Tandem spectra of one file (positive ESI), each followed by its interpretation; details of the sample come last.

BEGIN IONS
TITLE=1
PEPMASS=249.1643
98.0976 367 C6H12N+
99.0827 213
100.1136 513 C6H14N+
103.0557 296 C8H7+
110.9714 174
114.9972 213
115.0569 174 C6H11S+
126.0935 213 C7H12NO+
127.9546 197
129.0760 170
147.0856 679 C7H15OS+
149.9436 154
157.1320 213
163.9377 178
164.1122 612 C7H18NOS+ (loss of C4H7NO)
167.8985 154
174.9680 178
186.9719 209
188.0730 158
190.0880 999 C8H16NO2S+ (loss of C3H9N)
191.0902 178
221.0792 166
END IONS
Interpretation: [M+H]+ of C11H24N2O2S, probably 1-(6-methylsulfinylhexyl)-3-propan-2-ylurea, CC(C)NC(=O)NCCCCCC[S+](C)[O-]. Estimated probability 0.83. Observed at 3.3 min.
Chance of each structure for C11H24N2O2S [M+H]+: 0.83 1-(6-methylsulfinylhexyl)-3-propan-2-ylurea, CC(C)NC(=O)NCCCCCC[S+](C)[O-] | 0.17 not listed

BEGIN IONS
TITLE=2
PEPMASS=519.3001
109.8671 35
115.9767 32
122.0508 33
124.0597 37
137.0718 34
152.0885 36
153.0719 35
162.0371 35
180.1393 42 C11H18NO+
181.9469 42
187.0318 33
207.1468 441
208.1515 92
209.1516 57
212.0703 47
225.1370 35
254.0105 37
256.1220 165
257.1223 58
258.1125 39
271.1443 999
272.1513 177
END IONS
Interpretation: [2M+Na]+ of C11H24N2O2S, probably 1-(6-methylsulfinylhexyl)-3-propan-2-ylurea, CC(C)NC(=O)NCCCCCC[S+](C)[O-]. Another ion of the same compound would help confirm this. Estimated probability 0.76. Observed at 3.3 min.

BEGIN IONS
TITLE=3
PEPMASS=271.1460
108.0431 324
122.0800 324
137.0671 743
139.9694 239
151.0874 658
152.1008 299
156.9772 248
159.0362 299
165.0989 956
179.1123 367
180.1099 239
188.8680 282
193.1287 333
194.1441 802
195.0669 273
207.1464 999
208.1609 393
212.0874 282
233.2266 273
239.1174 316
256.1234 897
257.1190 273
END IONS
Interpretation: Ion formula probably C11H24N2NaO2S+. Another ion of the same compound would help confirm this. Observed at 3.4 min.

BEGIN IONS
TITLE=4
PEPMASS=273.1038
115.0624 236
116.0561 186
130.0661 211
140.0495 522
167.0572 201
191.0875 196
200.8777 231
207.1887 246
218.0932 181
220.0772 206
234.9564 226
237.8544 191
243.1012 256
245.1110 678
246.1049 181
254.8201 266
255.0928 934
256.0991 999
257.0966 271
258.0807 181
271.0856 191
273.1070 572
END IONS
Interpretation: Neutral losses: H2O to 255.0928, CO to 245.1110. Candidate ion formulas, none certain: C15H14FN2O2+, score 0.61. If right, neutral C15H13FN2O2, [M+H]+. Under C15H14FN2O2+: fragments: 255.0928 C15H12FN2O+, 245.1110 C14H14FN2O+. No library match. Observed at 3.9 min.

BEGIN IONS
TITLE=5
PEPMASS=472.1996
171.1066 396
203.0728 295
215.1216 295
240.0482 268
240.0759 349
242.9121 456
249.0803 335
269.1183 583
284.9080 275
297.1138 999
298.1231 429
299.1234 248
311.1239 436
315.1226 476
319.9089 255
323.8653 329
339.1163 235
357.1372 429
358.1342 255
359.1522 275
385.0975 235 C24H14N2NaO2+ (loss of C5H13N)
394.8366 268
END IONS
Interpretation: Ion formula probably C29H27N3NaO2+. Another ion of the same compound would help confirm this. Estimated probability 0.59. Observed at 4.3 min.

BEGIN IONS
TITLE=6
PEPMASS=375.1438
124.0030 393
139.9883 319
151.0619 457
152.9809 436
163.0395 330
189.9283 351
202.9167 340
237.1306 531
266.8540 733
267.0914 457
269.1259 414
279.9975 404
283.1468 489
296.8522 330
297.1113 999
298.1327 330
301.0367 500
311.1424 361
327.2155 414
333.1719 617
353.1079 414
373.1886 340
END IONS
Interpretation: Ion formula probably C20H23O7+. Some main peaks are unassigned, so the spectrum may be mixed. Observed at 4.3 min.

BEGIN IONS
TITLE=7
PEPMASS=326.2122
105.0339 35
107.9979 35
113.0803 38
114.1260 62
123.8326 35
125.8853 39
128.9178 44
129.0220 42
152.0633 69
153.0668 79
165.0704 151 C13H9+
166.0748 89
167.0862 999 C13H11+
167.1209 46
168.0881 139
195.1202 37
242.8968 35
253.1192 74
263.8976 40
269.1417 38
280.0112 38
326.2108 39 C21H28NO2+ precursor
END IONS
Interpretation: Ion formula probably C21H28NO2+. Likely class: Benzene and substituted derivatives. A better scan would help confirm this. Estimated probability 0.88. Observed at 4.4 min.

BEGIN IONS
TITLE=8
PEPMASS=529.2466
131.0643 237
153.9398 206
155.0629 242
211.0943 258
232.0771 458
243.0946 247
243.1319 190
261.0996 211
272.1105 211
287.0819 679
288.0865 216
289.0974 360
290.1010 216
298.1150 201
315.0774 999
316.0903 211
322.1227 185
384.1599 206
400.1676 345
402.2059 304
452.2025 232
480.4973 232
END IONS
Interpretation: Candidate ion formulas, none certain: C28H38N2O6P+, score 0.29. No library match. Observed at 4.5 min.

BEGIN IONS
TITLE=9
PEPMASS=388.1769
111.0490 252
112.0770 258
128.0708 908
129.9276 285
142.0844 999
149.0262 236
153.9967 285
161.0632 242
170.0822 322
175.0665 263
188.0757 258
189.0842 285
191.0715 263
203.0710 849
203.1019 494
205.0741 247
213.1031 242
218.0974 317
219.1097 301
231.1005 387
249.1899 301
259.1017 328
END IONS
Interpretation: Ion formula probably C21H26NO6+. Observed at 4.6 min.

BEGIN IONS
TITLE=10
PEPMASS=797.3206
186.1105 76 C7H17NNaO3+
253.0856 88
360.1933 78
371.0007 78
374.4396 84
388.1679 76
389.1899 73
405.2182 99
410.0361 78
410.1594 999
410.2336 92
410.3868 80
411.0898 128
411.1610 185
412.1583 73
412.1833 76
449.1658 84
459.2523 73
466.1320 73
568.8195 86
569.2325 84
633.8334 73
END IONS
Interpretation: [2M+Na]+ of C21H25NO6, probably CCCc1cc(=O)oc2cc(C)cc(OCC(=O)N3CCC(C(=O)O)CC3)c12. Likely class: Coumarins and derivatives. Another ion of the same compound would help confirm this. Estimated probability 0.86. Observed at 4.6 min.

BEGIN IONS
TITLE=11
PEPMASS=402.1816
161.8018 28
164.9384 31
170.0601 29
176.1098 38
204.0354 30
221.7606 29
234.0727 31
236.9622 33
243.0827 31
244.0798 44
245.1080 109 C17H13N2+
246.1047 55 C16H12N3+
247.0958 28
255.0946 91 C18H11N2+
256.0982 99 C15H14NO3+
257.1071 62 C18H13N2+
258.0843 53
271.0878 321 C18H11N2O+
272.0894 112
273.1024 999 C18H13N2O+
274.1065 98
275.1108 52
END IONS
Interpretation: [M+H]+ of C24H23N3O3; best candidate, uncertain: O=C(NCC1CCCO1)C1Cc2c([nH]c3ccccc23)C2c3ccccc3C(=O)N12. Estimated probability 0.62. Observed at 4.7 min.
Chance of each structure for C24H23N3O3 [M+H]+: 0.62 O=C(NCC1CCCO1)C1Cc2c([nH]c3ccccc23)C2c3ccccc3C(=O)N12 | 0.38 not listed

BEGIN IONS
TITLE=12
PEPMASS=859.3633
130.0872 27
142.0872 26
170.0812 252 C8H12NO3+
171.0828 23
245.0462 35
273.1105 38
301.1085 20
302.1079 23
374.1241 255 C19H20NO7+
375.1279 58
430.1874 999 C23H28NO7+
431.1908 341
432.1935 58
END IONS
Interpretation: Ion formula probably C46H55N2O14+. Another ion of the same compound would help confirm this. Estimated probability 0.55. Observed at 4.7 min.

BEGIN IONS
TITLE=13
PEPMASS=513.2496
102.0929 21
191.1894 21
191.9442 21
231.9309 30
242.0894 24
245.1016 25
255.7998 26
271.0879 999 C18H11N2O+
272.0919 245
273.1014 166
274.1061 25
284.0284 26
299.0803 42
END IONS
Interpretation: Ion C30H33N4O4+, likely [M+H]+ of C30H32N4O4; structure open. Likely class: Carboxylic acids and derivatives. Estimated probability 0.76. Observed at 5.0 min.

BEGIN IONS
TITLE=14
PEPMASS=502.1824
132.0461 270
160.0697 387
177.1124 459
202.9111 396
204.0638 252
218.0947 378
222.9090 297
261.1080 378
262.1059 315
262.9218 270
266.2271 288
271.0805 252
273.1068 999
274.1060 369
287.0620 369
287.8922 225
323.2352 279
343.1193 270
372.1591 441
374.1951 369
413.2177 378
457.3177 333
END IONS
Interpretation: Ion formula probably C27H29NNaO7+. Another ion of the same compound would help confirm this. Observed at 5.0 min.

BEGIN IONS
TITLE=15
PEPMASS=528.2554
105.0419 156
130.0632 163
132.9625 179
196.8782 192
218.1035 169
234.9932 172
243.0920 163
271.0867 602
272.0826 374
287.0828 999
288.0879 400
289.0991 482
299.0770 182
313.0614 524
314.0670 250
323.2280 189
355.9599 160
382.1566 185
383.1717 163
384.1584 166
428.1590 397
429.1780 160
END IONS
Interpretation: Candidate ion formulas, none certain: C29H38NO8+, score 0.16. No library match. Observed at 5.0 min.

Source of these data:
Acquired on: maXis
Study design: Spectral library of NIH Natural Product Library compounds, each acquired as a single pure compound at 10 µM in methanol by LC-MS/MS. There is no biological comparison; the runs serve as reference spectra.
Material: natural product library compound MLS001141389
Run type: standard
Method: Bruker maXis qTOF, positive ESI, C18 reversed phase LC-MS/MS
Project: NIH Natural Products Library
